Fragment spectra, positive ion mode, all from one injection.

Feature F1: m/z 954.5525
[328.1871, 19]  [286.1406, 5]  [253.2267, 5]  [229.1551, 29] [C11H21N2O3+]  [229.1190, 10]
[215.1032, 13]  [213.1599, 6] [C11H21N2O2+]  [187.1077, 32] [C8H15N2O3+]  [187.0719, 15]  [185.1651, 22] [C10H21N2O+]
[143.1180, 7] [C7H15N2O+]  [129.1024, 16] [C6H13N2O+]  [120.0806, 5] [C8H10N+]  [110.0714, 5] [C5H8N3+]  [86.0965, 100] [C5H12N+]
[84.0809, 14] [C5H10N+]  [72.0811, 60] [C4H10N+]  [70.0654, 52] [C4H8N+]
Annotation: Tentative composition C44H76N9O14+. A better scan would help confirm this. Observed at 224 s.

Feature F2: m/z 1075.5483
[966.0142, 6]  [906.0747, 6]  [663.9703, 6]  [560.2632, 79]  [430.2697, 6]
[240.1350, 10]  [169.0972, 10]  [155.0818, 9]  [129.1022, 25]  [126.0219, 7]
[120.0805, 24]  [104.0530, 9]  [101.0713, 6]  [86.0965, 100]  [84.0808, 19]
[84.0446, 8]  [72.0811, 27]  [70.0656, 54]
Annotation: Small ions: 169.0972 C8H13N2O2+, 155.0818 C7H11N2O2+, 129.1022 C6H13N2O+, 120.0805 C8H10N+, 101.0713 C4H9N2O+, 86.0965 C5H12N+, 84.0808 C5H10N+, 84.0446 C4H6NO+, 72.0811 C4H10N+, 70.0656 C4H8N+. Observed at 224 s.

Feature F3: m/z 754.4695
[415.2198, 32] [C18H31N4O7+]  [284.1243, 13] [C12H18N3O5+]  [243.1338, 5] [C11H19N2O4+]  [234.1236, 9] [C12H16N3O2+]  [229.1552, 5] [C11H21N2O3+]
[227.1759, 10] [C12H23N2O2+]  [199.1808, 10] [C11H23N2O+]  [155.0815, 17] [C7H11N2O2+]  [136.0760, 6] [C8H10NO+]  [129.1025, 13] [C6H13N2O+]
[120.0807, 20] [C8H10N+]  [110.0713, 10] [C5H8N3+]  [101.0710, 5] [C4H9N2O+]  [86.0965, 83] [C5H12N+]  [84.0809, 15] [C5H10N+]
[84.0444, 6] [C4H6NO+]  [72.0811, 32] [C4H10N+]  [70.0655, 100] [C4H8N+]
Annotation: Likely formula C36H63N7O10 ([M+H]+, ion C36H64N7O10+). A better scan would help confirm this. Observed at 223 s.

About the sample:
Species: Mus musculus
Acquired on: Q Exactive
Material: jejunum
Extract: methanol-water (1:1)
Method: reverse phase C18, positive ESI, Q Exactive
Title: ABX 3D Mouse Plates 1-16
Tags: 3DMouse
